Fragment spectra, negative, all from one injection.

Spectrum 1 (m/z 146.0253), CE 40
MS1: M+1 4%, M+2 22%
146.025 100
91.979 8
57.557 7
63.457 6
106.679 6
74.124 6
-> Best ion formula, uncertain: C8H4NO2-. A better scan would help confirm this. Elutes at 9.4 min.

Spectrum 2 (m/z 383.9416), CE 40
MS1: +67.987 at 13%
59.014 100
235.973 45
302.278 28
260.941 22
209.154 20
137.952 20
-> Reads as inorganic or metal-containing ion. A better scan would help confirm this. Elutes at 9.5 min.

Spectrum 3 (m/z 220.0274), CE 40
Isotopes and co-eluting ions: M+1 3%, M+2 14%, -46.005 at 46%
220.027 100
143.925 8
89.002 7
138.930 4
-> Reads as inorganic or metal-containing ion. A better scan would help confirm this. Elutes at 9.5 min.

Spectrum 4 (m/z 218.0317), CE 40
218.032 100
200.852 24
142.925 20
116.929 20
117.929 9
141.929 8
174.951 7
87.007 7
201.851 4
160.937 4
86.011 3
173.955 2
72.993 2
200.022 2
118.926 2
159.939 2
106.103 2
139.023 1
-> Reads as inorganic or metal-containing ion. Elutes at 9.5 min.

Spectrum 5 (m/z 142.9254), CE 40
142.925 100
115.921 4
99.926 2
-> Best ion formula, uncertain: C3BrN2-. Elutes at 9.6 min.

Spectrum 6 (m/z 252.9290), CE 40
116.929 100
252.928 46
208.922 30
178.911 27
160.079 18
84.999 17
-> Reads as inorganic or metal-containing ion. The spectrum may be mixed. Elutes at 9.6 min.

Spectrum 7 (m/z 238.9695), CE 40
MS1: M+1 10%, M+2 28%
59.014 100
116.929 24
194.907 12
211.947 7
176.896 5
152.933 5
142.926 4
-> Ranked ion formulas (unconfirmed): C6H7O6S2- (39% of fragment height). Elutes at 9.6 min.

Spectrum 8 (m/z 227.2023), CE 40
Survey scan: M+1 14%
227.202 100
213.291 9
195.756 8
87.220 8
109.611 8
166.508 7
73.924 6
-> Best ion formula, uncertain: C14H27O2-. A better scan would help confirm this. Elutes at 9.6 min.

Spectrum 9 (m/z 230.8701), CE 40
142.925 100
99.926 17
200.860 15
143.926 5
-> Reads as inorganic or metal-containing ion. The spectrum may be mixed. Elutes at 9.6 min.

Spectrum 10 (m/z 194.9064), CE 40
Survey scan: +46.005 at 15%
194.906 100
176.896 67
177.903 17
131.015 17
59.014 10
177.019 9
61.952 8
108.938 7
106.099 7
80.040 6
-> Reads as inorganic or metal-containing ion. Elutes at 9.6 min.

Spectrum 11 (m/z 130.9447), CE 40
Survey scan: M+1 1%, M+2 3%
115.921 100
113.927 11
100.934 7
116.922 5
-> Reads as inorganic or metal-containing ion. Elutes at 9.6 min.

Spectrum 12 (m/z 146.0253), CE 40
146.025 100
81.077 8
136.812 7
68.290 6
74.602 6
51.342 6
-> Best ion formula, uncertain: C8H4NO2-. A better scan would help confirm this. Elutes at 9.6 min.

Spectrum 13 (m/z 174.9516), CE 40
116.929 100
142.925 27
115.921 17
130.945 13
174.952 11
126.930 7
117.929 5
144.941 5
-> Reads as inorganic or metal-containing ion. Elutes at 9.7 min.

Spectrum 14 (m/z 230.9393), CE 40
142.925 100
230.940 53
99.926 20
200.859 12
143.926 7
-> Reads as inorganic or metal-containing ion. The spectrum may be mixed. Elutes at 9.7 min.

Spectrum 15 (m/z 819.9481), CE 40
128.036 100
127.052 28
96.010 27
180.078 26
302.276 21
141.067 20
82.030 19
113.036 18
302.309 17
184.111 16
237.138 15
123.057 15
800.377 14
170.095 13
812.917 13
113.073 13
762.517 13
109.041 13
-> Not annotated. The spectrum may be mixed. Elutes at 9.7 min.

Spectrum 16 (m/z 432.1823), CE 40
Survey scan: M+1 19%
306.076 100
143.046 49 C5H7N2O3-
128.036 38 C5H6NO3-
272.091 30
74.025 22 C2H4NO2-
226.013 22 C9H6O7-•
87.952 21
370.748 19
182.844 18
-> Likely formula C18H31N3O7S ([M-H]-, ion C18H30N3O7S-). Elutes at 9.7 min.
Chance of each structure for C18H31N3O7S [M-H]-: 19% CCCCCC(CC=O)SCC(NC(=O)CCC(N)C(=O)O)C(=O)NCC(=O)O | 81% not listed

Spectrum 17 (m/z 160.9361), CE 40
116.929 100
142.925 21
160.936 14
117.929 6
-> Reads as inorganic or metal-containing ion. Elutes at 9.7 min.

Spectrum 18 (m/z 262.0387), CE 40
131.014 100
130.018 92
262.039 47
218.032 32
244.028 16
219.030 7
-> Reads as metal adduct ion. Elutes at 9.7 min.

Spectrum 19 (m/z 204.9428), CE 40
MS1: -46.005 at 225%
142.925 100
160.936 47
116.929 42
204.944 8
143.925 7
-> Reads as inorganic or metal-containing ion. Elutes at 9.7 min.

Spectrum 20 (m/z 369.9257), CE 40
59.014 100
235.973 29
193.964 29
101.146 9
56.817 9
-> Reads as inorganic or metal-containing ion. Elutes at 9.7 min.

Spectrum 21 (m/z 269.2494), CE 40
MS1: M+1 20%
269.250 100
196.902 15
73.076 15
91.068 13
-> Composition C17H33O2-; not identified further. Elutes at 9.7 min.

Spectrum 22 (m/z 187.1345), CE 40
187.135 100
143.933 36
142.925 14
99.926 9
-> Best ion formula, uncertain: C10H19O3-. A better scan would help confirm this. Elutes at 9.7 min.

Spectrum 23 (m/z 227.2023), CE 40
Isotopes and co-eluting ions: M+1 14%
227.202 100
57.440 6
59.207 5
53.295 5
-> Best ion formula, uncertain: C14H27O2-. A better scan would help confirm this. Elutes at 9.7 min.

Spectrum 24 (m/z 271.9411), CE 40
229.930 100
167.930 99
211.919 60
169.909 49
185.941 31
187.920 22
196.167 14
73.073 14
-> Reads as inorganic or metal-containing ion. Elutes at 9.7 min.

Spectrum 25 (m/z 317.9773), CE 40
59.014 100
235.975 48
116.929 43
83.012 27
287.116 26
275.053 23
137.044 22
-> Probably not a sample metabolite as such: salt cluster ion, C6H11NO8PNaK-. Elutes at 9.7 min.

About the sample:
Organism or sample type: Mus musculus
Mass spectrometer: Thermo Q Exactive HF hybrid Orbitrap
Preparation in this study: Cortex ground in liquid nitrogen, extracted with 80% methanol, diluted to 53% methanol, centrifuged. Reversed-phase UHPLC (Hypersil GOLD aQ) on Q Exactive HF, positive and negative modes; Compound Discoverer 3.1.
This injection: strain: C57 (wild-type control for Shank3b); genotype: wild type; material: anterior cingulate cortex; chromatography: Reversed phase; Thermo Hypersil GOLD aQ (100 x 2.1mm,1.9um); treatment: WT
Dataset: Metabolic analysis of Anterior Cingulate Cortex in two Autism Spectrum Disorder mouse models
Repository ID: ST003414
